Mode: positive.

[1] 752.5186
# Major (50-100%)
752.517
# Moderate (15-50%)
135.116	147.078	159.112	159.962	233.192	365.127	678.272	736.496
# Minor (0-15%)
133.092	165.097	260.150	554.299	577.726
Ion formula probably C44H72NaO8+. What was isolated is the M+1 isotope of that ion. Observed at 5.2 min.

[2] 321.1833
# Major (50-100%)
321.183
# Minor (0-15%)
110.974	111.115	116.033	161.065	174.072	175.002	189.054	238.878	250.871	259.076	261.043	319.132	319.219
Ion formula probably C20H26NaO2+. This ion alone may not settle the call. Observed at 5.4 min.

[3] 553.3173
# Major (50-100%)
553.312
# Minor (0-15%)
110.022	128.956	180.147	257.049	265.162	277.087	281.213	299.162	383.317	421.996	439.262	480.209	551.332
Ion formula probably C28H50KO8+. This ion alone may not settle the call. Observed at 5.5 min.

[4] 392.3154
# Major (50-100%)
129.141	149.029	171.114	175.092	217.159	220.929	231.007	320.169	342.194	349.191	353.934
The ion is C22H43NNaO3+. This ion alone may not settle the call. Observed at 8.7 min.

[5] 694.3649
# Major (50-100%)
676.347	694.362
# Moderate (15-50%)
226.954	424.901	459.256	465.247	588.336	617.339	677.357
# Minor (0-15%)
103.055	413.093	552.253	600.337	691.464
Ion formula probably C40H48N5O6+. A better scan would help confirm this. Observed at 9.2 min.
Annotated peaks: 103.055 C8H7+ | 676.347 C40H46N5O5+ loss of H2O | 694.362 C40H48N5O6+ (precursor)

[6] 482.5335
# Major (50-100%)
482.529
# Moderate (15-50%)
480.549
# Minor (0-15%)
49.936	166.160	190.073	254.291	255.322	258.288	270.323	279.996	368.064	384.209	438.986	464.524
Likely inorganic or metal-containing ion. A better scan would help confirm this. Observed at 10.4 min.

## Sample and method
Source: Cyanobacteria
Acquired on: maXis
Preparation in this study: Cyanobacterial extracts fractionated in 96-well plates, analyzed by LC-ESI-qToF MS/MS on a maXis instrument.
Run details: method: LC-ESI-qToF MS/MS, maXis
Study: Cyanobacteria
Accession: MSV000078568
